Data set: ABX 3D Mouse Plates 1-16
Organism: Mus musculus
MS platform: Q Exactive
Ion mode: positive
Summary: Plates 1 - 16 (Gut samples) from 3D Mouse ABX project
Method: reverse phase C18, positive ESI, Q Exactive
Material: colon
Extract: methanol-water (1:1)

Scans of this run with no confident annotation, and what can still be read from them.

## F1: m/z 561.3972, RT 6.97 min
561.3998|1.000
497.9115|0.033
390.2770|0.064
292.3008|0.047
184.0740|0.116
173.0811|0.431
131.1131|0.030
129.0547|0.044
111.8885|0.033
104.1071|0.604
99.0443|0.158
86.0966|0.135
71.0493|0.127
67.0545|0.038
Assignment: By mass alone: 173.0811 C8H13O4+, 129.0547 C6H9O3+, 104.1071 C5H14NO+, 99.0443 C5H7O2+, 86.0966 C5H12N+, 71.0493 C4H7O+, 67.0545 C5H7+. Possible markers: 104.1071 (choline).

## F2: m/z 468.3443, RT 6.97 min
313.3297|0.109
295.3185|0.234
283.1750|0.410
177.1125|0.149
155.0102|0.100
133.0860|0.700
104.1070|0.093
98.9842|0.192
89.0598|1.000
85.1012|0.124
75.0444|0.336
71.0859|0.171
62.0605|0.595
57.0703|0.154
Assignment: A weak lead: LPE O-18:0, C23H50NO6P, [M+H]+.
Annotated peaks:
57.0703 C4H9+
62.0605 C2H8NO+
71.0859 C5H11+
75.0444 C3H7O2+
85.1012 C6H13+
98.9842 H4O4P+
104.1070 C5H14NO+
155.0102 C3H8O5P+

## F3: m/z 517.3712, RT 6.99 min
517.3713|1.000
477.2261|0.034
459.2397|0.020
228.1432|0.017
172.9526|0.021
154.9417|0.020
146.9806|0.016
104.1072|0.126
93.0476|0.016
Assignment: Ion formula C26H54NaO8+; adduct and structure open. Another ion of the same compound would help confirm this.

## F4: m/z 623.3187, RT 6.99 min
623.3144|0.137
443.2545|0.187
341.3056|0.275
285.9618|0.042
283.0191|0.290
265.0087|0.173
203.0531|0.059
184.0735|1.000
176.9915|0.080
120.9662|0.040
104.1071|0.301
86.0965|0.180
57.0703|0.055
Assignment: Neutral losses: C6H12O6 to 443.2545. By mass alone: 104.1071 C5H14NO+, 86.0965 C5H12N+, 57.0703 C4H9+. Possible markers: 104.1071 (choline).

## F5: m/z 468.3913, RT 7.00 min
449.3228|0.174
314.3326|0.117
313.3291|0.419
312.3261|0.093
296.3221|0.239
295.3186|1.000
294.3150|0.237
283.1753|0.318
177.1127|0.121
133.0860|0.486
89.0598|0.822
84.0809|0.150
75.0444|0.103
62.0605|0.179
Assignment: Tentative composition C24H54NO7+. This scan alone may not settle the call.

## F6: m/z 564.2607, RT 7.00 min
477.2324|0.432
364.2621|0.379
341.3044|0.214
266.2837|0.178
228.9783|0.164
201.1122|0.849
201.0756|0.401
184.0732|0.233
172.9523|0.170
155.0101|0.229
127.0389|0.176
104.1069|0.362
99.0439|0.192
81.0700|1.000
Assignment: By mass alone: 127.0389 C6H7O3+, 104.1069 C5H14NO+, 99.0439 C5H7O2+, 81.0700 C6H9+. Possible markers: 104.1069 (choline).

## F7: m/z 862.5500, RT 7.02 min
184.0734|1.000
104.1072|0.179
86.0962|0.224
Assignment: By mass alone: 104.1072 C5H14NO+, 86.0962 C5H12N+. Possible markers: 104.1072 (choline).

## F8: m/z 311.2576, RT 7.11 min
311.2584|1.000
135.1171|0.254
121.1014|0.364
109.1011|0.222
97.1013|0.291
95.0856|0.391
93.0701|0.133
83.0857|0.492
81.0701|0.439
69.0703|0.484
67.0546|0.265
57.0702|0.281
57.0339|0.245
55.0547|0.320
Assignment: Likely formula C19H36O4 ([M+H-H2O]+, ion C19H35O3+). Class: Glycerolipids.
Annotated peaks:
55.0547 C4H7+
57.0339 C3H5O+
57.0702 C4H9+
67.0546 C5H7+
69.0703 C5H9+
81.0701 C6H9+
83.0857 C6H11+
93.0701 C7H9+
95.0856 C7H11+
97.1013 C7H13+
109.1011 C8H13+
121.1014 C9H13+
135.1171 C10H15+
311.2584 C19H35O3+ (precursor)
